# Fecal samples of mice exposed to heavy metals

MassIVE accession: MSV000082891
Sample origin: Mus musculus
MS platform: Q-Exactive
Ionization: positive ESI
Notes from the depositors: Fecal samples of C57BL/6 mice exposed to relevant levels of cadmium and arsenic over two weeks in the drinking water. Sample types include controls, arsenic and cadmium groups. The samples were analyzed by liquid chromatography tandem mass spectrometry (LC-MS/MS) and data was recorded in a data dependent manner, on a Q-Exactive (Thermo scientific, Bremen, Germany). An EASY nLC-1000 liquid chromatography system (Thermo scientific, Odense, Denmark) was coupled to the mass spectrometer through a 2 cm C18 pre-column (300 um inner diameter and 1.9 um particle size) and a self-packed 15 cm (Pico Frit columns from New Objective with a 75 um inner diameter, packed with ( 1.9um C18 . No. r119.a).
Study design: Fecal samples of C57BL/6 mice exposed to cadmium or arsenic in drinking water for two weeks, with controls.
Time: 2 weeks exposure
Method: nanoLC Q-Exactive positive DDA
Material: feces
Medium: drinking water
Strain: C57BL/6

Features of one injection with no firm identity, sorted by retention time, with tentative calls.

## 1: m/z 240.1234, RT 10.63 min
240.124 | 100 precursor
126.056 | 29 C6H8NO2+
194.028 | 14
194.118 | 11 C11H16NO2+
173.149 | 8
84.082 | 6 C5H10N+
222.023 | 5
222.114 | 5 C12H16NO3+
204.012 | 5
69.071 | 4 C5H9+
165.018 | 4
187.147 | 4
146.097 | 4 C10H12N+
221.094 | 4
124.040 | 3 C6H6NO2+
222.162 | 3
114.067 | 3
194.154 | 3
193.165 | 3
222.094 | 2
179.083 | 2
81.071 | 2 C6H9+
Call: Likely formula C12H17NO4 ([M+H]+, ion C12H18NO4+).

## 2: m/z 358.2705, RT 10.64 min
86.097 | 100 C5H12N+
199.181 | 56 C11H23N2O+
245.187 | 14 C12H25N2O3+
227.176 | 12 C12H23N2O2+
226.119 | 5
132.102 | 3
84.082 | 3
295.202 | 3
116.071 | 3
70.066 | 3
Call: Likely formula C18H35N3O4 ([M+H]+, ion C18H36N3O4+).
Structure candidates for C18H35N3O4 [M+H]+, most likely first: Leu-leu-leu, CC(C)CC(N)C(=O)NC(CC(C)C)C(=O)NC(CC(C)C)C(=O)O: 0.15 | Ile-Ile-Ile, CCC(C)C(N)C(=O)NC(C(=O)NC(C(=O)O)C(C)CC)C(C)CC: 0.04 | not listed: 0.81

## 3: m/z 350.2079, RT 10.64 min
157.134 | 100 C8H17N2O+
86.097 | 61 C5H12N+
166.087 | 23 C9H12NO2+
120.081 | 18 C8H10N+
185.129 | 15 C9H17N2O2+
194.082 | 10 C10H12NO3+
156.139 | 9 C9H18NO+
70.066 | 6 C4H8N+
60.045 | 5 C2H6NO+
84.082 | 4
332.281 | 3
279.171 | 3
287.139 | 3
211.133 | 3
158.082 | 2
148.076 | 2
116.071 | 2
Call: Likely formula C18H27N3O4 ([M+H]+, ion C18H28N3O4+). Class: Polypeptides.
Structure candidates for C18H27N3O4 [M+H]+, most likely first: Ala-Ile-Phe, CCC(C)C(NC(=O)C(C)N)C(=O)NC(Cc1ccccc1)C(=O)O: 0.08 | Leu-Ala-Phe, CC(C)CC(N)C(=O)NC(C)C(=O)NC(Cc1ccccc1)C(=O)O: 0.05 | not listed: 0.87

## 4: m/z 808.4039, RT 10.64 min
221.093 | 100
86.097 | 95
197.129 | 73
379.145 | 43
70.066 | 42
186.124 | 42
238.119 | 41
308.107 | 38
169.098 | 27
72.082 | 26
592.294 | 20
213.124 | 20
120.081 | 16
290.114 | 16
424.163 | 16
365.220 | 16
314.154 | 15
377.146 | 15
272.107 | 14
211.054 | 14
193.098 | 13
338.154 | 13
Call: By mass alone: 120.081 C8H10N+, 86.097 C5H12N+, 72.082 C4H10N+, 70.066 C4H8N+. Commonly read as 120.081 (phenylalanine immonium), 86.097 (leucine or isoleucine immonium), 70.066 (proline immonium), though other structures fit. Formula: undetermined. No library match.

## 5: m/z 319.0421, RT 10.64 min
198.023 | 100 C8H8NO3S+
202.000 | 80 C7H8NO2S2+
120.012 | 69 C3H6NO2S+
86.097 | 47 C5H12N+
126.038 | 44 C6H8NS+
74.007 | 33 C2H4NS+
159.092 | 33 C10H11N2+
186.005 | 27 C7H8NOS2+
170.028 | 27 C7H8NO2S+
158.010 | 27
154.033 | 23 C7H8NOS+
173.129 | 23
118.123 | 20
182.028 | 19 C8H8NO2S+
84.082 | 18 C5H10N+
254.139 | 16
188.069 | 16
144.081 | 15 C10H10N+
120.081 | 15 C8H10N+
70.066 | 13 C4H8N+
130.066 | 13 C9H8N+
170.060 | 12 C11H8NO+
Call: Likely formula C11H14N2O5S2 ([M+H]+, ion C11H15N2O5S2+).

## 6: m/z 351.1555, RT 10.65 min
120.081 | 100 C8H10N+
194.082 | 89 C10H12NO3+
166.087 | 61 C9H12NO2+
157.134 | 48 C8H17N2O+
188.071 | 48 C11H10NO2+
306.171 | 46
86.097 | 45 C5H12N+
205.098 | 34 C11H13N2O2+
158.082 | 31 C7H12NO3+
287.140 | 21 C16H19N2O3+
148.076 | 18 C9H10NO+
173.060 | 17 C11H9O2+
70.066 | 14 C4H8N+
158.138 | 13
140.071 | 12 C7H10NO2+
120.012 | 11
84.082 | 10 C5H10N+
315.134 | 8
116.071 | 8 C5H10NO2+
98.061 | 8 C5H8NO+
185.129 | 7 C9H17N2O2+
60.045 | 7 C2H6NO+
Call: Likely formula C17H22N2O6 ([M+H]+, ion C17H23N2O6+). Class: Carboxylic acids and derivatives.

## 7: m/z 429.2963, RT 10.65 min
72.082 | 100 C4H10N+
251.140 | 25
70.066 | 19 C4H8N+
340.228 | 18 C22H30NO2+
218.082 | 16 C12H12NO3+
86.097 | 16 C5H12N+
357.255 | 12 C22H33N2O2+
375.266 | 9 C22H35N2O3+
234.113 | 9 C13H16NO3+
216.124 | 8 C10H18NO4+
286.181 | 8
411.288 | 8 C22H39N2O5+
393.276 | 8 C22H37N2O4+
84.082 | 7 C5H10N+
429.298 | 6 precursor
120.081 | 6 C8H10N+
358.238 | 5 C22H32NO3+
116.071 | 5 C5H10NO2+
120.045 | 4 C7H6NO+
287.164 | 4
346.239 | 4
114.067 | 3
Call: Likely formula C22H40N2O6 ([M+H]+, ion C22H41N2O6+).

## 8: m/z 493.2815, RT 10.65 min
493.283 | 100 precursor
86.097 | 49 C5H12N+
265.087 | 43 C17H13O3+
229.203 | 24 C11H25N4O+
120.081 | 23 C8H10N+
155.118 | 22 C8H15N2O+
187.145 | 20 C9H19N2O2+
464.256 | 19 C27H34N3O4+
84.082 | 17 C5H10N+
70.066 | 15 C4H8N+
251.071 | 15 C16H11O3+
98.097 | 14 C6H12N+
214.192 | 14 C11H24N3O+
72.082 | 13 C4H10N+
476.257 | 10 C28H34N3O4+
450.241 | 10 C26H32N3O4+
116.071 | 9 C5H10NO2+
100.076 | 8 C5H10NO+
322.145 | 8 C20H20NO3+
233.166 | 7 C14H21N2O+
129.139 | 7 C7H17N2+
110.072 | 6 C5H8N3+
Call: Best ion formula, uncertain: C28H37N4O4+.
Structure candidates for C28H36N4O4 [M+H]+, most likely first: O=C1C2c3cc(ccc3OC2c2ccc(O)cc2)C2CC(O)=NCCCN1CCCCNCCCN2: 0.21 | not listed: 0.79

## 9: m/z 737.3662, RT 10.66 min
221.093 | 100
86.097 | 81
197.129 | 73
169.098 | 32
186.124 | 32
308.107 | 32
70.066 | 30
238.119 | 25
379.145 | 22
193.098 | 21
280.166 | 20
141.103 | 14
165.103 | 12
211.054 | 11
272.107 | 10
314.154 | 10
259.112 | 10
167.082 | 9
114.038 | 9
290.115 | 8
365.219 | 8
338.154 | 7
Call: By mass alone: 86.097 C5H12N+, 70.066 C4H8N+. Commonly read as 86.097 (leucine or isoleucine immonium), 70.066 (proline immonium), though other structures fit. Formula: undetermined. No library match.

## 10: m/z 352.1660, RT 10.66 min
306.171 | 100
120.081 | 84 C8H10N+
188.071 | 47 C11H10NO2+
173.060 | 44 C11H9O2+
205.098 | 33 C11H13N2O2+
120.012 | 27
288.161 | 15
289.144 | 13 C15H19N3O3+•
253.123 | 11 C17H17O2+
316.156 | 9
271.134 | 9 C17H19O3+
158.082 | 8 C7H12NO3+
252.106 | 8
334.167 | 6
208.061 | 6
175.087 | 5 C10H11N2O+
166.087 | 5 C9H12NO2+
162.055 | 5 C9H8NO2+
86.097 | 5 C5H12N+
298.112 | 5
307.174 | 4
84.082 | 3
Call: Ion formula C20H22N3O3+; adduct and structure open. Class: Carboxylic acids and derivatives.

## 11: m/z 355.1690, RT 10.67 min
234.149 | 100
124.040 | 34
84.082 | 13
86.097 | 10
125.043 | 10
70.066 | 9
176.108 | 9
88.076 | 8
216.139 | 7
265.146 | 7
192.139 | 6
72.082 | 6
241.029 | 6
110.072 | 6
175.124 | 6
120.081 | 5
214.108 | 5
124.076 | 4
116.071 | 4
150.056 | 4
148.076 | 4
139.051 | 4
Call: Tentative formulas, best first: C17H27N2O4S+ (score 0.53, explains 96%). The first would be C17H26N2O4S as [M+H]+. If C17H27N2O4S+: main product ions: 265.146 C15H21O4+, 241.029 C9H9N2O4S+, 234.149 C14H20NO2+, 216.139 C14H18NO+, 214.108 C10H16NO4+, 192.139 C12H18NO+, 176.108 C11H14NO+, 175.124 C11H15N2+, 150.056 C8H8NO2+, 148.076 C9H10NO+, 124.076 C7H10NO+, 124.040 C6H6NO2+, 120.081 C8H10N+, 116.071 C5H10NO2+, 88.076 C4H10NO+, 86.097 C5H12N+, 84.082 C5H10N+, 72.082 C4H10N+, 70.066 C4H8N+. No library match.

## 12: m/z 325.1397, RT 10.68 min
191.082 | 100 C10H11N2O2+
139.051 | 56 C6H7N2O2+
81.034 | 47 C5H5O+
307.129 | 27 C15H19N2O5+
99.045 | 9 C5H7O2+
69.034 | 9 C4H5O+
84.082 | 8 C5H10N+
325.138 | 7 precursor
175.087 | 6 C10H11N2O+
86.097 | 5 C5H12N+
71.050 | 5 C4H7O+
152.057 | 4
70.066 | 3
120.081 | 3
110.072 | 3
117.055 | 3
289.118 | 3
160.051 | 3
121.040 | 3
130.087 | 3
116.071 | 2
193.050 | 2
Call: Likely Quinoxalinedione + 2Methyl +, Cc1cc2[nH]c(=O)c(=O)n(CC(O)C(O)C(O)CO)c2cc1C (C15H20N2O6, [M+H]+). Class: Diazanaphthalenes.
Structure candidates for C15H20N2O6 [M+H]+, most likely first: Quinoxalinedione + 2Methyl +, Cc1cc2[nH]c(=O)c(=O)n(CC(O)C(O)C(O)CO)c2cc1C: 0.80 | not listed: 0.20

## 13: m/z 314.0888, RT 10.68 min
296.079 | 100 C14H10N5O3+
177.041 | 64 C7H5N4O2+
195.052 | 52 C7H7N4O3+
120.045 | 42 C7H6NO+
270.100 | 23 C13H12N5O2+
156.139 | 20
108.056 | 11 C5H6N3+
86.097 | 7
106.041 | 6 C5H4N3+
84.082 | 4
70.066 | 4
93.058 | 4
297.083 | 4
120.081 | 3
314.086 | 3
132.103 | 3
167.082 | 3
116.071 | 3
110.072 | 2
124.051 | 2
Call: Tentatively 4-[(2,4-dioxo-1H-pteridin-6-yl)methylamino]benzoic acid, O=C(O)c1ccc(NCc2cnc3[nH]c(=O)[nH]c(=O)c3n2)cc1 (C14H11N5O4, [M+H]+). Class: Pteridines and derivatives.
Structure candidates for C14H11N5O4 [M+H]+, most likely first: 4-[(2,4-dioxo-1H-pteridin-6-yl)methylamino]benzoic acid, O=C(O)c1ccc(NCc2cnc3[nH]c(=O)[nH]c(=O)c3n2)cc1: 0.66 | not listed: 0.34

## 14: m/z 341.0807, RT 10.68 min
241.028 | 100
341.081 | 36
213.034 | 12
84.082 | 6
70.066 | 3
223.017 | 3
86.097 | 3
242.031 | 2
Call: Tentative formulas, best first: C14H17N2O6S+ (score 0.68, explains 92%); C17H14ClN4O2+ (score 0.31, explains 90%). The first would be C14H16N2O6S as [M+H]+. If C14H17N2O6S+: fragments: 241.028 C9H9N2O4S+, 213.034 C8H9N2O3S+, 84.082 C5H10N+. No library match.

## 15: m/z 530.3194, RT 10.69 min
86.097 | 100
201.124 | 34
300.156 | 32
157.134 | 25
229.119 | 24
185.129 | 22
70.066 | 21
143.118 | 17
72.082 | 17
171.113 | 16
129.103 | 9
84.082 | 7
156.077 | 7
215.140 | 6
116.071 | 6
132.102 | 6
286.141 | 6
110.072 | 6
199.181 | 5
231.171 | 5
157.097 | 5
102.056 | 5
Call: By mass alone: 156.077 C6H10N3O2+, 116.071 C5H10NO2+, 110.072 C5H8N3+, 86.097 C5H12N+, 84.082 C5H10N+, 72.082 C4H10N+, 70.066 C4H8N+. Commonly read as 86.097 (leucine or isoleucine immonium), 70.066 (proline immonium), though other structures fit. Formula: undetermined. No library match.

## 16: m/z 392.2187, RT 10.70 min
199.145 | 100 C10H19N2O2+
88.076 | 25 C4H10NO+
98.097 | 20 C6H12N+
171.150 | 19 C9H19N2O+
86.097 | 15 C5H12N+
120.081 | 9 C8H10N+
155.118 | 8 C8H15N2O+
227.140 | 7 C11H19N2O3+
166.087 | 6 C9H12NO2+
149.024 | 5 C8H5O3+
70.066 | 5 C4H8N+
116.071 | 3
142.123 | 3
181.134 | 3
72.082 | 3
183.113 | 3
86.061 | 2
Call: Best ion formula, uncertain: C20H30N3O5+.

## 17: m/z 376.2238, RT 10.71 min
70.066 | 100 C4H8N+
243.088 | 90
183.150 | 68 C10H19N2O+
229.155 | 52 C11H21N2O3+
188.071 | 30 C11H10NO2+
86.097 | 29 C5H12N+
211.145 | 22 C11H19N2O2+
189.075 | 18
217.135 | 18 C13H17N2O+
143.118 | 16 C7H15N2O+
120.081 | 16 C8H10N+
205.098 | 9 C11H13N2O2+
279.171 | 9 C15H23N2O3+
263.140 | 9 C14H19N2O3+
99.045 | 8 C5H7O2+
245.130 | 7 C14H17N2O2+
359.136 | 7
69.034 | 6 C4H5O+
159.092 | 5 C10H11N2+
206.101 | 5
376.226 | 5 precursor
144.122 | 5
Call: Best ion formula, uncertain: C20H30N3O4+.
Structure candidates for C20H29N3O4 [M+H]+, most likely first: Phe-Pro-Ile, CCC(C)C(NC(=O)C1CCCN1C(=O)C(N)Cc1ccccc1)C(=O)O: 0.20 | Leu-Pro-Phe, CC(C)CC(N)C(=O)N1CCCC1C(=O)NC(Cc1ccccc1)C(=O)O: 0.08 | Ile-Pro-Phe, CCC(C)C(N)C(=O)N1CCCC1C(=O)NC(Cc1ccccc1)C(=O)O: 0.08 | Pro-Leu-Phe, CC(C)CC(NC(=O)C1CCCN1)C(=O)NC(Cc1ccccc1)C(=O)O: 0.05 | not listed: 0.59

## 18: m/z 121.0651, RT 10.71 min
84.961 | 100
121.066 | 94 precursor
93.071 | 91 C7H9+
95.050 | 35 C6H7O+
91.055 | 32 C7H7+
103.055 | 17 C8H7+
105.046 | 15
79.055 | 10 C6H7+
102.971 | 9
77.039 | 8 C6H5+
105.071 | 7
53.040 | 7 C4H5+
67.055 | 6 C5H7+
56.966 | 5
59.050 | 5
76.023 | 4
104.071 | 2
55.055 | 2
94.074 | 2
Call: Ion formula C8H9O+; adduct and structure open.

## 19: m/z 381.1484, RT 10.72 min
381.148 | 100 precursor
363.138 | 90 C18H23N2O4S+
203.049 | 79 C7H11N2O3S+
335.143 | 75 C17H23N2O3S+
307.076 | 74 C14H15N2O4S+
162.022 | 49 C5H8NO3S+
187.145 | 48 C9H19N2O2+
260.111 | 45 C15H18NOS+
86.097 | 41 C5H12N+
116.017 | 41 C4H6NOS+
144.012 | 28 C5H6NO2S+
202.123 | 26 C13H16NO+
70.066 | 25 C4H8N+
345.128 | 24 C18H21N2O3S+
325.086 | 23 C14H17N2O5S+
84.082 | 23 C5H10N+
235.079 | 22 C13H15O2S+
72.082 | 20 C4H10N+
278.122 | 18 C15H20NO2S+
120.081 | 17 C8H10N+
188.148 | 17
116.071 | 15 C5H10NO2+
Call: Likely formula C18H24N2O5S ([M+H]+, ion C18H25N2O5S+).

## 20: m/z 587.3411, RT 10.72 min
86.097 | 100 C5H12N+
157.134 | 34 C8H17N2O+
185.129 | 22 C9H17N2O2+
70.066 | 17 C4H8N+
286.141 | 17 C12H20N3O5+
357.178 | 12 C15H25N4O6+
72.082 | 8 C4H10N+
245.187 | 8 C12H25N2O3+
201.124 | 8 C9H17N2O3+
231.171 | 7 C11H23N2O3+
213.124 | 6 C10H17N2O3+
84.082 | 6 C5H10N+
229.119 | 5 C10H17N2O4+
225.197 | 5 C13H25N2O+
137.060 | 5 C8H9O2+
242.151 | 5 C11H20N3O3+
116.071 | 5 C5H10NO2+
245.077 | 4
244.093 | 4
132.102 | 4
102.056 | 4
120.081 | 4
Call: Likely formula C26H46N6O9 ([M+H]+, ion C26H47N6O9+).

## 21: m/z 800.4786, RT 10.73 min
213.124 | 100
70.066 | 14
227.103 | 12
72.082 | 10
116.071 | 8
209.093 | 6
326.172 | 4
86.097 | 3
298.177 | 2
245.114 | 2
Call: By mass alone: 116.071 C5H10NO2+, 72.082 C4H10N+, 70.066 C4H8N+. Formula: undetermined. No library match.

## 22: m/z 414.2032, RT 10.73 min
221.129 | 100 C12H17N2O2+
120.081 | 53 C8H10N+
176.108 | 31 C11H14NO+
86.097 | 28 C5H12N+
271.166 | 28 C13H23N2O4+
158.082 | 20 C7H12NO3+
72.082 | 18 C4H10N+
70.066 | 16 C4H8N+
116.071 | 15 C5H10NO2+
395.292 | 15
166.087 | 13 C9H12NO2+
249.124 | 13 C13H17N2O3+
377.281 | 12
396.296 | 11
267.135 | 10 C13H19N2O4+
378.286 | 9
74.061 | 8 C3H8NO+
84.082 | 7 C5H10N+
89.061 | 7
101.072 | 6 C4H9N2O+
114.092 | 6 C6H12NO+
183.150 | 5 C10H19N2O+
Call: Tentatively Phe-Thr-Phe, CC(O)C(NC(=O)C(N)Cc1ccccc1)C(=O)NC(Cc1ccccc1)C(=O)O or a related isomer (C22H27N3O5, [M+H]+).
Structure candidates for C22H27N3O5 [M+H]+, most likely first: Phe-Thr-Phe, CC(O)C(NC(=O)C(N)Cc1ccccc1)C(=O)NC(Cc1ccccc1)C(=O)O: 0.10 | Thr-Phe-Phe, CC(O)C(N)C(=O)NC(Cc1ccccc1)C(=O)NC(Cc1ccccc1)C(=O)O: 0.03 | not listed: 0.87
